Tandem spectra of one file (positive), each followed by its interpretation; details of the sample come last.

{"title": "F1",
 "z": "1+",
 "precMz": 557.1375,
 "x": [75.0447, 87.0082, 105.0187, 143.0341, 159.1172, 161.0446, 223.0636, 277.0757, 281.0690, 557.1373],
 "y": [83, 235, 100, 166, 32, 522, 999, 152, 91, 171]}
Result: Formula candidates: C30H25N2O7S+ (score 0.11, explains 95%). Small ions: 105.0187 C3H5O4+, 87.0082 C3H3O3+, 75.0447 C3H7O2+. Observed at 7.9 min.

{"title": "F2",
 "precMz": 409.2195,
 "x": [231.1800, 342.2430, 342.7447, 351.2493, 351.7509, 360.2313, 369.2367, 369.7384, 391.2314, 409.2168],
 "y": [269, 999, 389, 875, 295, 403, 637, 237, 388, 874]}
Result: No confident match or formula. Observed at 7.9 min.

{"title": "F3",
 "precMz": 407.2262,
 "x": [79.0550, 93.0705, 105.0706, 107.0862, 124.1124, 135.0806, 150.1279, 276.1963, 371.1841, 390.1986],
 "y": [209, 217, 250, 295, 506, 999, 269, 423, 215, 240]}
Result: Formula candidates: C18H32N4NaO5+ (score 0.21, explains 86%). Small ions: 150.1279 C10H16N+, 135.0806 C9H11O+, 124.1124 C8H14N+, 107.0862 C8H11+, 105.0706 C8H9+, 93.0705 C7H9+, 79.0550 C6H7+. Observed at 7.9 min.

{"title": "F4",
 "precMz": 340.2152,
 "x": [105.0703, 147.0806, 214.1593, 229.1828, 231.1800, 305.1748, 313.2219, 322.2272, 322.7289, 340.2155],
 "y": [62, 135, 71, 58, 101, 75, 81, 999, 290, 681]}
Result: Small ions: 147.0806 C10H11O+, 105.0703 C8H9+. Observed at 7.9 min.

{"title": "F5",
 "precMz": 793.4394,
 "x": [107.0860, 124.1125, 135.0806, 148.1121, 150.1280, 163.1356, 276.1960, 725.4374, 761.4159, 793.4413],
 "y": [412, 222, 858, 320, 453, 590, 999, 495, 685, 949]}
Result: Mass differences fit CH4O to 761.4159. Small ions: 150.1280 C10H16N+, 135.0806 C9H11O+, 124.1125 C8H14N+, 107.0860 C8H11+. Observed at 7.9 min.

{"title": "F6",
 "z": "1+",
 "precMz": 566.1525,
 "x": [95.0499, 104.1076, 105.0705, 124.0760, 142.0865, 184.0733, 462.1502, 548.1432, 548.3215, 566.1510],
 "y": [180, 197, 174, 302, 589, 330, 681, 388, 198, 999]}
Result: Mass differences fit H2O to 548.1432. Small ions: 142.0865 C7H12NO2+, 124.0760 C7H10NO+, 105.0705 C8H9+, 104.1076 C5H14NO+, 95.0499 C6H7O+. Observed at 7.9 min.

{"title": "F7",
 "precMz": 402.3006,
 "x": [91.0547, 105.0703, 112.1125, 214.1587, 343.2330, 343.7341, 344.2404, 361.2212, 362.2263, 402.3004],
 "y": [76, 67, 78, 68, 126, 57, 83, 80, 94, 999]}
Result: Small ions: 112.1125 C7H14N+, 105.0703 C8H9+, 91.0547 C7H7+. Observed at 8.0 min.

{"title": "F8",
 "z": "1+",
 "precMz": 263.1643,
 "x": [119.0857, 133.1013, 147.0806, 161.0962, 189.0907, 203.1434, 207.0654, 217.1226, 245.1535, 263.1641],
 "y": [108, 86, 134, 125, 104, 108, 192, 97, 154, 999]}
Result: Composition C16H23O3+; not identified further. Confidence 1.00. Observed at 8.0 min.
Peak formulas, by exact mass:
119.0857: C9H11+ (loss of C7H12O3)
133.1013: C10H13+ (loss of C6H10O3)
147.0806: C10H11O+ (loss of C6H12O2)
161.0962: C11H13O+ (loss of C5H10O2)
189.0907: C12H13O2+ (loss of C4H10O)
203.1434: C14H19O+ (loss of C2H4O2)
217.1226: C14H17O2+ (loss of C2H6O)
245.1535: C16H21O2+ (loss of H2O)
263.1641: C16H23O3+ (precursor)

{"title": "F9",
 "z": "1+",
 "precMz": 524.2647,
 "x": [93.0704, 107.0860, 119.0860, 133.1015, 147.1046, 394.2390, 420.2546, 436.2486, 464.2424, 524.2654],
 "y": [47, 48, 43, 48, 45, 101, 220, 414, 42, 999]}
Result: Formula candidates: C30H38NO7+ (score 0.84, explains 92%). Top candidate: [M+H]+ of C30H37NO7. Assuming C30H38NO7+: fragment formulas: 436.2486 C27H34NO4+, 420.2546 C27H34NO3+, 394.2390 C25H32NO3+, 133.1015 C10H13+, 119.0860 C9H11+, 107.0860 C8H11+, 93.0704 C7H9+. Observed at 8.0 min.

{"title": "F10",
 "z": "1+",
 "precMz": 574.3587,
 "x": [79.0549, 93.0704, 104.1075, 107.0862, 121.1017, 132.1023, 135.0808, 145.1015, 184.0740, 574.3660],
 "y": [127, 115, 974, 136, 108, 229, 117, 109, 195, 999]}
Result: Formula candidates: C29H52NO10+ (score 0.83, explains 92%). Assuming C29H52NO10+: fragments: 135.0808 C9H11O+, 121.1017 C9H13+, 107.0862 C8H11+, 93.0704 C7H9+, 79.0549 C6H7+. Observed at 8.1 min.

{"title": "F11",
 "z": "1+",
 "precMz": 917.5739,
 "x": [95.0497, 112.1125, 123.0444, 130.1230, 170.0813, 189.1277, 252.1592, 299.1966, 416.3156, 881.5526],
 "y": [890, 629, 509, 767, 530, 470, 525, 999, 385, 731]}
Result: Small ions: 170.0813 C8H12NO3+, 130.1230 C7H16NO+, 123.0444 C7H7O2+, 112.1125 C7H14N+, 95.0497 C6H7O+. Observed at 8.1 min.

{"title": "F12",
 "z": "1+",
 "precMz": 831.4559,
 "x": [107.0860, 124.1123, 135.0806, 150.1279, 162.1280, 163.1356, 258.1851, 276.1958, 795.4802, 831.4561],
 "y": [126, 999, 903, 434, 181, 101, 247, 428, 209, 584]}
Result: Small ions: 162.1280 C11H16N+, 150.1279 C10H16N+, 135.0806 C9H11O+, 124.1123 C8H14N+, 107.0860 C8H11+. Observed at 8.2 min.

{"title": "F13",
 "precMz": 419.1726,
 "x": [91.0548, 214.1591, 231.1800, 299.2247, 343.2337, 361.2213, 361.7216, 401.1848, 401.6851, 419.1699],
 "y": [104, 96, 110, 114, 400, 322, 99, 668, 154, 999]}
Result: Small ions: 91.0548 C7H7+. Observed at 8.2 min.

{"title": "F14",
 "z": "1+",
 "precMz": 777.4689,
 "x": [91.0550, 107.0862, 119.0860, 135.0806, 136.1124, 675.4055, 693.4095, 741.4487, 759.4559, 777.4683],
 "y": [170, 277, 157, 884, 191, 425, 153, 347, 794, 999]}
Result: Mass differences fit 2 H2O to 741.4487. Small ions: 136.1124 C9H14N+, 135.0806 C9H11O+, 119.0860 C9H11+, 107.0862 C8H11+, 91.0550 C7H7+. Observed at 8.2 min.

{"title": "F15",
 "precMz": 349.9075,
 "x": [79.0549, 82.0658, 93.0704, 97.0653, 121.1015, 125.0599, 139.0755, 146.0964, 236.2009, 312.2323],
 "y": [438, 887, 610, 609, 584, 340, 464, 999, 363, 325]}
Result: Small ions: 125.0599 C7H9O2+, 121.1015 C9H13+, 97.0653 C6H9O+, 93.0704 C7H9+, 82.0658 C5H8N+, 79.0549 C6H7+. Observed at 8.2 min.

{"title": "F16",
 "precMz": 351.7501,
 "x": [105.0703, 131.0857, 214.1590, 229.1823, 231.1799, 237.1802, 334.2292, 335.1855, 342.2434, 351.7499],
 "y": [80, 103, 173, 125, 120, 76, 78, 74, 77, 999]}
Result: Small ions: 131.0857 C10H11+, 105.0703 C8H9+. Observed at 8.3 min.

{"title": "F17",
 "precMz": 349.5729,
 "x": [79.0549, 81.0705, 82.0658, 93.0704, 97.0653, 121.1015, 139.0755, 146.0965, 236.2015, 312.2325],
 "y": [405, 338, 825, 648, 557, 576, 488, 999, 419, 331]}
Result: Small ions: 146.0965 C10H12N+, 121.1015 C9H13+, 97.0653 C6H9O+, 93.0704 C7H9+, 82.0658 C5H8N+, 81.0705 C6H9+, 79.0549 C6H7+. Observed at 8.4 min.

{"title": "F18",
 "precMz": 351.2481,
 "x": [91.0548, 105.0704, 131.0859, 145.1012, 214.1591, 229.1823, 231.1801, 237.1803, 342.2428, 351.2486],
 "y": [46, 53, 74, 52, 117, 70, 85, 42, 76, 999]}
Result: Small ions: 131.0859 C10H11+, 105.0704 C8H9+, 91.0548 C7H7+. Observed at 8.4 min.

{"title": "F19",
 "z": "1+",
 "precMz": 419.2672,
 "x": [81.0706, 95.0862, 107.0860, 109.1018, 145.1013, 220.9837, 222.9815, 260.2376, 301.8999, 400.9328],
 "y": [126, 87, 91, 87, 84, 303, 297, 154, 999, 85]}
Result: Small ions: 109.1018 C8H13+, 107.0860 C8H11+, 95.0862 C7H11+, 81.0706 C6H9+. Observed at 8.4 min.

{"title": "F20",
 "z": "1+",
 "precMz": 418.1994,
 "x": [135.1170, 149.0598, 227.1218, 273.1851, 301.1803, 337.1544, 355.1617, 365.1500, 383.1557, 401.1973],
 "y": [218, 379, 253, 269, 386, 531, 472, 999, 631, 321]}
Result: Small ions: 135.1170 C10H15+. Observed at 8.5 min.

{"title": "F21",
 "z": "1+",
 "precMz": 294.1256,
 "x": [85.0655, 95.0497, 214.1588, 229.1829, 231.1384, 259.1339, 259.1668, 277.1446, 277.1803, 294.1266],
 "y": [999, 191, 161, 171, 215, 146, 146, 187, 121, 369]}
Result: Formula candidates: C16H21ClNO2+ (score 0.50, explains 53%). Small ions: 95.0497 C6H7O+, 85.0655 C5H9O+. Observed at 8.5 min.

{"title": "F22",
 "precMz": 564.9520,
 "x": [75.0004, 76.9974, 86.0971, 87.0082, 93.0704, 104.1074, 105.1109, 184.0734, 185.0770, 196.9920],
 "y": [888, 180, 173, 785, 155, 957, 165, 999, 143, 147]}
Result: Small ions: 104.1074 C5H14NO+, 93.0704 C7H9+, 87.0082 C3H3O3+, 86.0971 C5H12N+. Observed at 8.6 min.

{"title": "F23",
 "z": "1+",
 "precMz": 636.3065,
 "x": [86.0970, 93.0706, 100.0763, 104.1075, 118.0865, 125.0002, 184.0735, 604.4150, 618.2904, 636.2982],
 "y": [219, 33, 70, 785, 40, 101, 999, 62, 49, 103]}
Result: Formula candidates: C38H42N3O6+ (score 0.27, explains 80%). Small ions: 104.1075 C5H14NO+, 100.0763 C5H10NO+, 86.0970 C5H12N+. Observed at 8.6 min.

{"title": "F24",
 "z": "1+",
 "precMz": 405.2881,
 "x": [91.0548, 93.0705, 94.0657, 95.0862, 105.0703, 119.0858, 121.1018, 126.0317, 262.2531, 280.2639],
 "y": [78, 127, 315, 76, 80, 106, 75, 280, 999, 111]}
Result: Tentative composition C20H42N2O4P+. Confidence 0.54. Observed at 8.7 min.
Candidates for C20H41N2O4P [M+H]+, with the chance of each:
CCCCCCCCCC=CCCC=CC(O)C(N)COP(=O)(O)CCN (in silico) 0.13
something else 0.87
Peak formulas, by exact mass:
91.0548: C7H7+
93.0705: C7H9+
94.0657: C6H8N+
95.0862: C7H11+
105.0703: C8H9+
119.0858: C9H11+
121.1018: C9H13+
126.0317: C2H9NO3P+
262.2531: C18H32N+ (loss of C2H10NO4P)
280.2639: C18H34NO+ (loss of C2H8NO3P)

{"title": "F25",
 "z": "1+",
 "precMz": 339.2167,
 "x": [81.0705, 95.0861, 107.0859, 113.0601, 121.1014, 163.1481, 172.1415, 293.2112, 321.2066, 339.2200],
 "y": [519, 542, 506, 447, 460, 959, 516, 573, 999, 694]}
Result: Mass differences fit H2O to 321.2066, CH2O2 to 293.2112. Small ions: 121.1014 C9H13+, 113.0601 C6H9O2+, 107.0859 C8H11+, 95.0861 C7H11+, 81.0705 C6H9+. Observed at 8.8 min.

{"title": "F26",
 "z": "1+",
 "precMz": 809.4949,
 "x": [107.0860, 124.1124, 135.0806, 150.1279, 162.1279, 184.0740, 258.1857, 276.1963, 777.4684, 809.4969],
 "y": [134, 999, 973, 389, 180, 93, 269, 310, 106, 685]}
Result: Small ions: 162.1279 C11H16N+, 150.1279 C10H16N+, 135.0806 C9H11O+, 124.1124 C8H14N+, 107.0860 C8H11+. Observed at 8.8 min.

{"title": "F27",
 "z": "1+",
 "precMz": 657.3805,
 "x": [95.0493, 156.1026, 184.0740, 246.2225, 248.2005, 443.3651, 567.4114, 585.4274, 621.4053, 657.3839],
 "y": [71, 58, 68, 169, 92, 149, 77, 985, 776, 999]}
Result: Mass differences fit HCl to 621.4053. Small ions: 156.1026 C8H14NO2+, 95.0493 C6H7O+. Observed at 8.8 min.

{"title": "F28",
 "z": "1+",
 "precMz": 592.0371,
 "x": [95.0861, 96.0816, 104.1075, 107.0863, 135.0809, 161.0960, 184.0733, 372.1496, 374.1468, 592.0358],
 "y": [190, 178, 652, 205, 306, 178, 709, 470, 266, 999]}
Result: Small ions: 135.0809 C9H11O+, 107.0863 C8H11+, 104.1075 C5H14NO+, 96.0816 C6H10N+, 95.0861 C7H11+. Observed at 9.0 min.

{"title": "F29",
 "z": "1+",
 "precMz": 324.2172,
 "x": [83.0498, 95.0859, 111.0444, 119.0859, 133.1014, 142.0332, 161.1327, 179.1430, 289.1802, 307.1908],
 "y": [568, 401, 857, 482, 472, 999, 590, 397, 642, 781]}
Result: Likely formula C18H26O4 ([M+NH4]+, ion C18H30NO4+). Confidence 0.85. Observed at 9.1 min.
Peak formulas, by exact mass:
83.0498: C5H7O+
95.0859: C7H11+
111.0444: C6H7O2+
119.0859: C9H11+
133.1014: C10H13+ (loss of C8H17NO4)
161.1327: C12H17+ (loss of C6H13NO4)
179.1430: C12H19O+ (loss of C6H11NO3)
289.1802: C18H25O3+ (loss of H2O + NH3)
307.1908: C18H27O4+ (loss of NH3)

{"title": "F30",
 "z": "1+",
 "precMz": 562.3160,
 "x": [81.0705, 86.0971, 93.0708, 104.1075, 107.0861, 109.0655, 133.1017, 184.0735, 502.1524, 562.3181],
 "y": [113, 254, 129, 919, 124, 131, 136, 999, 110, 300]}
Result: Formula candidates: C34H44NO6+ (score 0.71, explains 84%). Assuming C34H44NO6+: fragments: 133.1017 C10H13+, 109.0655 C7H9O+, 107.0861 C8H11+, 104.1075 C5H14NO+, 93.0708 C7H9+, 86.0971 C5H12N+, 81.0705 C6H9+. Observed at 9.1 min.

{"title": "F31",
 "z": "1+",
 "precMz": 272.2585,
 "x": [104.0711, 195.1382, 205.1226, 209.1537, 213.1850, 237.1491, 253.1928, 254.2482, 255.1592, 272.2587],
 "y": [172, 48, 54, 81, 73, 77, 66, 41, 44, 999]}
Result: Likely formula C16H33NO2 ([M+H]+, ion C16H34NO2+). Observed at 9.1 min.

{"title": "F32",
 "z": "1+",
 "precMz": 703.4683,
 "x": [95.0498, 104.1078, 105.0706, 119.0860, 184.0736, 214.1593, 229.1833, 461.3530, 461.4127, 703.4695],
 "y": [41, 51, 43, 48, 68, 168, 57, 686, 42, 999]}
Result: Formula candidates: C43H63N2O6+ (score 0.22, explains 82%). Small ions: 119.0860 C9H11+, 105.0706 C8H9+, 104.1078 C5H14NO+, 95.0498 C6H7O+. Observed at 9.3 min.

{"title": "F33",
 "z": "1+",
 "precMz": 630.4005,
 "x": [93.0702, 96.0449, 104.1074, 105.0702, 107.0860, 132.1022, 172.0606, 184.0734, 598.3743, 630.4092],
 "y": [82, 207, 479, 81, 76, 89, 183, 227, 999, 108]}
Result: Tentative composition C36H56NO8+. Confidence 0.88. Observed at 9.3 min.
Peak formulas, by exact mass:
93.0702: C7H9+
96.0449: C5H6NO+
104.1074: C5H14NO+
105.0702: C8H9+
107.0860: C8H11+
132.1022: C6H14NO2+
172.0606: C7H10NO4+
184.0734: C9H12O4+•
598.3743: C35H52NO7+ (loss of CH4O)
630.4092: C36H56NO8+ (precursor)

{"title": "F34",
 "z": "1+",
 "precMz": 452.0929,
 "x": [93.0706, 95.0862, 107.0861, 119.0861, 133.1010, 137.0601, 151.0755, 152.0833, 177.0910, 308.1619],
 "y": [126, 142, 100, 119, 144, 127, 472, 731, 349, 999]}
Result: Small ions: 137.0601 C8H9O2+, 119.0861 C9H11+, 107.0861 C8H11+, 95.0862 C7H11+, 93.0706 C7H9+. Observed at 9.4 min.

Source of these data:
Source given for the study: environmental samples
Instrument: Q Exactive
Preparation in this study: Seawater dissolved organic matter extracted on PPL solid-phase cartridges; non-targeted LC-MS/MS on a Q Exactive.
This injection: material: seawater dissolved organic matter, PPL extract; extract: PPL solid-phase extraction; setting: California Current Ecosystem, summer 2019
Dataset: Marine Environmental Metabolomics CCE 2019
